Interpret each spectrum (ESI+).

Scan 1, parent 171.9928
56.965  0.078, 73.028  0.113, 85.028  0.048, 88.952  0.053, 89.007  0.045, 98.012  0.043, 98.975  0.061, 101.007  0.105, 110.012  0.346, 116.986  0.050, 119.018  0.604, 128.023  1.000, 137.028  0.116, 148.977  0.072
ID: Reads as inorganic or metal-containing ion. A better scan would help confirm this. (p = 0.78). tR 0.2 min.

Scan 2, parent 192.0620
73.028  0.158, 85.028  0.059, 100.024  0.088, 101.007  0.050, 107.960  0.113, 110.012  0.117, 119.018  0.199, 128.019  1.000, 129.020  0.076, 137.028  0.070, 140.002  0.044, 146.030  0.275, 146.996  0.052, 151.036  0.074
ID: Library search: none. Formula: undetermined. By mass alone: 85.028 C4H5O2+, 73.028 C3H5O2+. tR 0.2 min.

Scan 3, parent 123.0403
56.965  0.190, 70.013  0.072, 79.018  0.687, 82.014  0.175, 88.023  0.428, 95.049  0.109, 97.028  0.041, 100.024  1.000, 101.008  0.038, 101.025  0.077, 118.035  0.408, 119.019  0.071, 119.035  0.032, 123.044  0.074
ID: Reads as magnesium adduct ion (MgC4H7N2O+). A better scan would help confirm this. (p = 0.90). tR 0.2 min.

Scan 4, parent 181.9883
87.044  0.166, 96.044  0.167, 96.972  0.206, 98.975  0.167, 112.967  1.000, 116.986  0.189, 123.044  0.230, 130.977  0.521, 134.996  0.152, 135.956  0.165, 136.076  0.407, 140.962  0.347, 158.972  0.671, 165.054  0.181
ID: Reads as inorganic or metal-containing ion. A better scan would help confirm this. (p = 0.78). tR 0.3 min.

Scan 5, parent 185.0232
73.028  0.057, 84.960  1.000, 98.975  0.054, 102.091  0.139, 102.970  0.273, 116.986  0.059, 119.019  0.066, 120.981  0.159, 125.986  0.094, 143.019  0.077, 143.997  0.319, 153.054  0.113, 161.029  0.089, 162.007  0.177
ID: Reads as calcium adduct ion (CaC5H9N2O3+). (p = 0.72). tR 0.3 min.

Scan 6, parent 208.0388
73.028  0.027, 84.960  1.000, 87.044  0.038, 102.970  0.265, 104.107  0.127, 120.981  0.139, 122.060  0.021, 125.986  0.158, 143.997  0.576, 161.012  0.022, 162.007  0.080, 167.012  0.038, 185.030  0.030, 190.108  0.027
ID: Reads as calcium adduct ion (CaC7H10N3O2+). (p = 0.80). tR 0.3 min.

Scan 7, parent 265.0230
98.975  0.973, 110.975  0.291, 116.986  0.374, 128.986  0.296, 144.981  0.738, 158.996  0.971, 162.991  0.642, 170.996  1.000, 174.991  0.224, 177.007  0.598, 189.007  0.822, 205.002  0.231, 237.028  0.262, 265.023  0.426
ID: Reads as calcium adduct ion (CaC7H13O8+). (p = 0.97). tR 0.3 min.

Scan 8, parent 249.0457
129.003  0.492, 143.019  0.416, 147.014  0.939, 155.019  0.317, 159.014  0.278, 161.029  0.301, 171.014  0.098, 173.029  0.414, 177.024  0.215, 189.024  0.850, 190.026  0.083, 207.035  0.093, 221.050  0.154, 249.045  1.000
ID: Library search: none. Formula: undetermined. Precursor loses CO to 221.050, C2H4O2 to 189.024. tR 0.3 min.

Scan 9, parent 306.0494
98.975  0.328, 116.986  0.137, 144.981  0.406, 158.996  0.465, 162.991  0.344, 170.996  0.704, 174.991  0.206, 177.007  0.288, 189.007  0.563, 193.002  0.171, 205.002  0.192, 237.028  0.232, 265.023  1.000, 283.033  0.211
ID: Reads as metal adduct ion. (p = 0.81). tR 0.3 min.

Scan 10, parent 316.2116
81.070  0.022, 84.081  0.031 "C5H10N+", 85.065  0.038 "C5H9O+", 99.044  0.016, 102.091  0.252 "C5H12NO+", 115.039  0.038 "C5H7O3+", 123.117  0.078 "C9H15+", 144.065  0.016, 159.065  0.128 "C7H11O4+", 176.091  0.167 "C7H14NO4+", 214.963  0.033, 216.123  0.630 "C10H18NO4+", 217.126  0.044, 316.211  1.000 "C16H30NO5+ (precursor)"
ID: [M+H]+ of C16H29NO5; best candidate, uncertain: COC(=O)CCC(=O)OCCN1C(C)(C)CC(O)CC1(C)C. (p = 0.65). tR 0.3 min.
Candidates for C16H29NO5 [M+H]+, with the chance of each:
  COC(=O)CCC(=O)OCCN1C(C)(C)CC(O)CC1(C)C (0.65)
  C=C(CC(=O)OC)OOCCN1C(C)(C)CC(O)CC1(C)C (0.06)
  COC(=O)CCC(=O)OCCN1C(C)(C)CCC(O)C1(C)C (0.03)
  none of these (0.26)

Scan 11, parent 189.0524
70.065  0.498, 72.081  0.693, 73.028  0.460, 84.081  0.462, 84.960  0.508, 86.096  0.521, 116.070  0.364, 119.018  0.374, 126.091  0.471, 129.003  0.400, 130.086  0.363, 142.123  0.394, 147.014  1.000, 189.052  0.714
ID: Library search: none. Formula: undetermined. By mass alone: 84.081 C5H10N+, 73.028 C3H5O2+, 72.081 C4H10N+, 70.065 C4H8N+. Often a marker: 84.081 (lysine or pipecolate immonium), 70.065 (proline immonium); isomers are possible. tR 0.3 min.

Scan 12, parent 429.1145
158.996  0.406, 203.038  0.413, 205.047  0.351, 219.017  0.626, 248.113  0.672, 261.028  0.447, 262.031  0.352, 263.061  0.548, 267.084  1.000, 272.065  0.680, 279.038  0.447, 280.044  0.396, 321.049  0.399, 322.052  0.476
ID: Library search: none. Formula: undetermined. tR 0.3 min.

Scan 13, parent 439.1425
85.028  0.013 "C4H5O2+", 96.922  0.020, 219.017  0.010, 237.994  0.010, 252.998  0.025, 260.012  0.016, 268.003  0.014, 269.018  0.008, 277.089  0.217 "C9H18NaO8+", 278.092  0.013, 289.008  0.037, 298.012  0.016, 349.027  0.013, 439.142  1.000 "C15H28NaO13+ (precursor)"
ID: Ion C15H28NaO13+, likely [M+Na]+ of C15H28O13; structure open. Class: Glycerolipids. A better scan would help confirm this. (p = 0.91). tR 0.3 min.

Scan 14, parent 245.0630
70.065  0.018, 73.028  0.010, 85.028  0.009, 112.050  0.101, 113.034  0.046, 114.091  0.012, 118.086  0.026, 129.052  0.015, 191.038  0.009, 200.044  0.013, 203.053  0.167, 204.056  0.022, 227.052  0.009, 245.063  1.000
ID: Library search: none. Tentative formulas, best first: C6H9N6O5+ (59% of fragment height). Precursor loses C2H2O to 203.053. By mass alone: 113.034 C4H5N2O2+, 112.050 C4H6N3O+, 85.028 C4H5O2+, 73.028 C3H5O2+, 70.065 C4H8N+. tR 0.3 min.

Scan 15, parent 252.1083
73.028  0.056 "C3H5O2+", 85.028  0.057 "C4H5O2+", 90.055  0.142 "C3H8NO2+", 97.028  0.095 "C5H5O2+", 102.055  0.188 "C4H8NO2+", 117.055  0.060 "C5H9O3+", 127.039  0.066 "C6H7O3+", 136.062  1.000, 168.065  0.063 "C8H10NO3+ (loss of CH8O4)", 188.092  0.132 "C8H14NO4+ (loss of CH2O2 + H2O)", 200.044  0.081, 216.086  0.387 "C9H14NO5+ (loss of 2 H2O)", 234.097  0.632 "C9H16NO6+ (loss of H2O)", 252.108  0.060 "C9H18NO7+ (precursor)"
ID: Ion formula probably C9H18NO7+. This ion alone may not settle the call. (p = 0.86). tR 0.3 min.

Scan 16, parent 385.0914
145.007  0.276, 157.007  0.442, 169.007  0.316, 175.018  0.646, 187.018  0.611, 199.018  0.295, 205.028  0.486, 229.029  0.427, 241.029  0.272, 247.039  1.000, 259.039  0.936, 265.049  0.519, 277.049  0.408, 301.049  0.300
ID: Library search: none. Tentative formulas, best first: C17H19N2NaO5P+ (100% of fragment height). Precursor loses C6H12O6 to 205.028. tR 0.3 min.

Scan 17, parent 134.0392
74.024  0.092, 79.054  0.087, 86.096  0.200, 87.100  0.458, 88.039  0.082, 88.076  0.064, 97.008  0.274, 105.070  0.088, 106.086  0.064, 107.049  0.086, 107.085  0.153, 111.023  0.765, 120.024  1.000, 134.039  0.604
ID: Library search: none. Formula: undetermined. tR 0.4 min.

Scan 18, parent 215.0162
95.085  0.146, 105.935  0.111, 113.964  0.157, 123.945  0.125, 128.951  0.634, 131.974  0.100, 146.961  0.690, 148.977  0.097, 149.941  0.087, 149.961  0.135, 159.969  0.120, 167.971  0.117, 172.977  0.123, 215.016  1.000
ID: Reads as inorganic or metal-containing ion. (p = 0.80). tR 0.4 min.

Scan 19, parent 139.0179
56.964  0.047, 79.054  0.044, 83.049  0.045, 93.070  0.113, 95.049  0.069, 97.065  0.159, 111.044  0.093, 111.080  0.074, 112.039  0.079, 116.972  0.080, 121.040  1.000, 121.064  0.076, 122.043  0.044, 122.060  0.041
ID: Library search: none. Formula: undetermined. tR 0.4 min.

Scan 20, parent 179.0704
55.018  0.218 "C3H3O+", 56.965  0.126, 73.028  0.496 "C3H5O2+", 105.033  0.104 "C7H5O+ (loss of C3H6O2)", 105.070  0.101 "C8H9+ (loss of C2H2O3)", 119.049  0.407 "C8H7O+ (loss of C2H4O2)", 133.065  0.142 "C9H9O+ (loss of CH2O2)", 137.060  0.119 "C8H9O2+ (loss of C2H2O)", 147.044  1.000 "C9H7O2+ (loss of CH4O)", 155.975  0.126, 157.018  0.558, 161.060  0.423 "C10H9O2+ (loss of H2O)", 166.029  0.099, 179.071  0.602 "C10H11O3+ (precursor)"
ID: Ion C10H11O3+, likely [M+H]+ of C10H10O3; structure open. (p = 0.81). tR 0.4 min.
Candidates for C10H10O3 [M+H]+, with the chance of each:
  Methyl 4-hydroxycinnamate, COC(=O)C=Cc1ccc(O)cc1 (0.15)
  Coniferyl aldehyde, COc1cc(C=CC=O)ccc1O (0.14)
  3-(3-hydroxy-4-methoxyphenyl)prop-2-enal, COc1ccc(C=CC=O)cc1O (0.03)
  none of these (0.68)

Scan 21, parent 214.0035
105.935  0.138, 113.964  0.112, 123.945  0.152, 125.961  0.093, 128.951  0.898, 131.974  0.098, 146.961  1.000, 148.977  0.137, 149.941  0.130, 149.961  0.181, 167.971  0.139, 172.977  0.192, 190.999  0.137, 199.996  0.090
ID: Reads as inorganic or metal-containing ion. (p = 0.80). tR 0.4 min.

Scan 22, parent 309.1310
59.049  0.046 "C3H7O+", 85.028  0.011 "C4H5O2+", 87.044  0.021 "C4H7O2+", 99.044  0.025 "C5H7O2+", 123.080  0.010 "C8H11O+", 136.061  0.018, 137.060  0.017 "C8H9O2+", 178.061  0.034, 184.073  0.032 "C9H12O4+•", 192.076  0.112, 193.080  0.010, 267.082  0.040, 286.931  0.011, 309.130  1.000 "C14H22NaO6+ (precursor)"
ID: Ion formula probably C14H22NaO6+. This spectrum alone may not be enough to confirm it. (p = 0.64). tR 0.4 min.

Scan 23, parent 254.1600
70.065  0.141, 81.070  0.197 "C6H9+", 87.044  0.512 "C4H7O2+", 89.060  0.321 "C4H9O2+", 95.049  0.149 "C6H7O+", 95.085  0.156 "C7H11+", 103.039  0.434 "C4H7O3+", 107.085  0.154 "C8H11+", 109.065  0.174 "C7H9O+", 109.101  0.138 "C8H13+", 113.964  0.147, 133.086  0.165 "C6H13O3+", 195.113  0.907, 254.161  1.000 "C10H24NO6+ (precursor)"
ID: Ion formula probably C10H24NO6+. (p = 0.56). tR 0.5 min.

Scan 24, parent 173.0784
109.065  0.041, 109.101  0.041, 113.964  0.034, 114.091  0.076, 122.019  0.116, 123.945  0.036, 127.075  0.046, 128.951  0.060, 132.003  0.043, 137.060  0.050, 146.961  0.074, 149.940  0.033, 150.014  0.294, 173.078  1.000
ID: Reads as inorganic or metal-containing ion. A better scan would help confirm this. (p = 0.78). tR 0.5 min.

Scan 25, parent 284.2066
69.070  0.024, 89.060  0.705 "C4H9O2+", 95.085  0.026, 99.044  0.024, 133.086  0.530 "C6H13O3+", 151.096  0.046 "C6H15O4+", 152.057  0.695, 153.060  0.024, 177.112  0.085, 195.122  0.030, 239.149  1.000 "C10H23O6+ (loss of C2H7N)", 240.152  0.051, 253.086  0.059, 284.207  0.033 "C12H30NO6+ (precursor)"
ID: Ion formula probably C12H30NO6+. (p = 0.58). tR 0.5 min.
Candidates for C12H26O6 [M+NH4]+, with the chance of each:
  3,6,9,12,15-Pentaoxaheptadecan-1-ol, CCOCCOCCOCCOCCOCCO (0.26)
  none of these (0.74)

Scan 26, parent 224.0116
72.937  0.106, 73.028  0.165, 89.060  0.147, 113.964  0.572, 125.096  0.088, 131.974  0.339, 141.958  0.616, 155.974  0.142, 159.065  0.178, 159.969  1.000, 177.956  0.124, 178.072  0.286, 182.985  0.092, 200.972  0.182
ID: Reads as iron adduct ion (FeC7H10N3O2+). (p = 0.86). tR 0.5 min.

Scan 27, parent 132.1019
60.045  0.062 "C2H6NO+ (loss of C4H8O)", 71.049  0.071 "C4H7O+ (loss of C2H7NO)", 86.060  0.084 "C4H8NO+ (loss of C2H6O)", 86.096  1.000 "C5H12N+ (loss of CH2O2)", 87.044  0.091 "C4H7O2+ (loss of C2H7N)", 88.004  0.069, 88.023  0.106, 89.060  0.060 "C4H9O2+ (loss of C2H5N)", 97.028  0.084, 99.003  0.071, 103.054  0.101, 105.070  0.123, 122.019  0.168, 132.102  0.104 "C6H14NO2+ (precursor)"
ID: Ion C6H14NO2+, likely [M+H]+ of C6H13NO2; structure open. Class: Carboxylic acids and derivatives. (p = 0.76). tR 0.5 min.
Candidates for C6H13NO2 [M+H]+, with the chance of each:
  Isoleucine, CCC(C)C(N)C(=O)O (0.07)
  Leucine, CC(C)CC(N)C(=O)O (0.06)
  2-(propylamino)propanoic acid, CCCNC(C)C(=O)O (0.05)
  none of these (0.82)

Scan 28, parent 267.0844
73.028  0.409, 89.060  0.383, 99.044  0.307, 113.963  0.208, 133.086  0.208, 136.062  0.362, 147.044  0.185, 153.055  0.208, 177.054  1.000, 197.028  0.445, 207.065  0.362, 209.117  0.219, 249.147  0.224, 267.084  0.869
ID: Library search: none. Formula: undetermined. By mass alone: 153.055 C8H9O3+, 136.062 C5H6N5+, 133.086 C6H13O3+, 99.044 C5H7O2+, 89.060 C4H9O2+, 73.028 C3H5O2+. Often a marker: 136.062 (protonated adenine), 133.086 (polyethylene glycol unit), 89.060 (polyethylene glycol unit); isomers are possible. tR 0.5 min.

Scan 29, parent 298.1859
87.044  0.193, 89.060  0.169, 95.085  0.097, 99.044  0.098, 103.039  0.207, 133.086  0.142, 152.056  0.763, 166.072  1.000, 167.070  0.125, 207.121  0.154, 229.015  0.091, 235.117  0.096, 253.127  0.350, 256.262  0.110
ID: Ion formula C12H28NO7+; adduct and structure open. A better scan would help confirm this. tR 0.5 min.

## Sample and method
Source given for the study: built environment
Instrument: Q Exactive
Setting: office building
Material: linoleum surface swab
Extract: 50% ethanol
Surface location: floor_addIfOfficeOrLab
Method: C18 positive ESI Q Exactive Plus
Project: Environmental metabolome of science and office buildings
